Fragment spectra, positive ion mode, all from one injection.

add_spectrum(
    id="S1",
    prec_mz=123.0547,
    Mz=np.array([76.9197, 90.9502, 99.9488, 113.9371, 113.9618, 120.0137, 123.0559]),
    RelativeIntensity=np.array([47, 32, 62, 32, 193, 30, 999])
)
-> Reads as inorganic or metal-containing ion. tR 2.7 min.

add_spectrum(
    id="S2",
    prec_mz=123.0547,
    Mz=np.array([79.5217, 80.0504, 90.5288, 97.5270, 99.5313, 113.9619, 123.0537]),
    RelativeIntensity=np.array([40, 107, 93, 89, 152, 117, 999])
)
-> Likely formula C6H6N2O ([M+H]+, ion C6H7N2O+). tR 5.4 min.

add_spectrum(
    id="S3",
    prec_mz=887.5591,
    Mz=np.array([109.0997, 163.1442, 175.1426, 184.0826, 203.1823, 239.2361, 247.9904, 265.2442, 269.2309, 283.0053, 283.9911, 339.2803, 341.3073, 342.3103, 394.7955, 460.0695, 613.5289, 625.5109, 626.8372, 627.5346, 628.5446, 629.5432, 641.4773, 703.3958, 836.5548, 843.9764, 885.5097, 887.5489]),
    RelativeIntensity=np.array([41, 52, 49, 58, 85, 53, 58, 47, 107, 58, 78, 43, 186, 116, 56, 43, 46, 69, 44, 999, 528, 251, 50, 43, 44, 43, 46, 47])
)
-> Likely the lipid PI 38:4 (C47H83O13P, [M+H]+). tR 12.1 min.
Peak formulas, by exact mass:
- 627.5346 C41H71O4+
- 341.3073 C21H41O3+
- 239.2361 C16H31O+
- 109.0997 C8H13+

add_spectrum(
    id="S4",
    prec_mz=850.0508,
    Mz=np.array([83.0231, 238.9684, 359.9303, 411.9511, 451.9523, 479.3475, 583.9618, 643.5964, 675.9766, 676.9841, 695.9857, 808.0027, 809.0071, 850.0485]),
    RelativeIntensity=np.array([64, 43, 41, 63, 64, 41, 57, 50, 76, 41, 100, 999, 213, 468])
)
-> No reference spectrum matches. Formula: undetermined. Precursor loses C3H6 to 808.0027. tR 0.6 min.

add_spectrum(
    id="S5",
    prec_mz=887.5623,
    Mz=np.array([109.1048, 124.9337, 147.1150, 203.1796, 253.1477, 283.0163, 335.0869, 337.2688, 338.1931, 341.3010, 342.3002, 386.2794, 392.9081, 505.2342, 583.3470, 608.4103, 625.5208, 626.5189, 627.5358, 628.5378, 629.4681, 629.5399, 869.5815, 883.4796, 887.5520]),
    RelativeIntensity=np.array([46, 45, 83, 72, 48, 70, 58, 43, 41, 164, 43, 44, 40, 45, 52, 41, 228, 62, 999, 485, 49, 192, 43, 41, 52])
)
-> Likely the lipid PI 38:4 (C47H83O13P, [M+H]+). tR 11.0 min.
Peak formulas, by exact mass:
- 627.5358 C41H71O4+
- 583.3470 C31H51O10+
- 341.3010 C21H41O3+
- 283.0163 C15H8O4P+
- 203.1796 C15H23+
- 147.1150 C11H15+

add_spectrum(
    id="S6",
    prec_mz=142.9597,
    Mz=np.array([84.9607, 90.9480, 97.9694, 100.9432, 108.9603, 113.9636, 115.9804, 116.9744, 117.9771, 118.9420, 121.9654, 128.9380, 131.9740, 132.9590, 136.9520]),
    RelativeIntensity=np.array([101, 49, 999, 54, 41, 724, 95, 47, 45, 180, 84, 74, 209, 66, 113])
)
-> Reads as inorganic or metal-containing ion. tR 15.0 min.

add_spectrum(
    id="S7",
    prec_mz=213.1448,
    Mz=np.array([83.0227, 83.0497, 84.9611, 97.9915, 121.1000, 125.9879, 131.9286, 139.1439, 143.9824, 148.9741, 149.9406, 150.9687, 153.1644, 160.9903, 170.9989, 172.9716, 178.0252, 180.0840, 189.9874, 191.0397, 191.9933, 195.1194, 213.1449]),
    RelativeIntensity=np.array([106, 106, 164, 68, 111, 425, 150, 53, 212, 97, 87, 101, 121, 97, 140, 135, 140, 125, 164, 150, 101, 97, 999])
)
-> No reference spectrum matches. Formula: undetermined. Precursor loses C2H2O3 to 139.1439. tR 4.3 min.

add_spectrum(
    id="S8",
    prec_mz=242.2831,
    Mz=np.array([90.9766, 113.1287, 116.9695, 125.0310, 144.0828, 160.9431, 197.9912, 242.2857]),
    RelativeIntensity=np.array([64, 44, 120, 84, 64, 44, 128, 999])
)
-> Best ion formula, uncertain: C16H36N+. This scan alone may not settle the call. tR 12.8 min.

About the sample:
Mass spectrometer: maXis
Sample: run type: blank
Dataset: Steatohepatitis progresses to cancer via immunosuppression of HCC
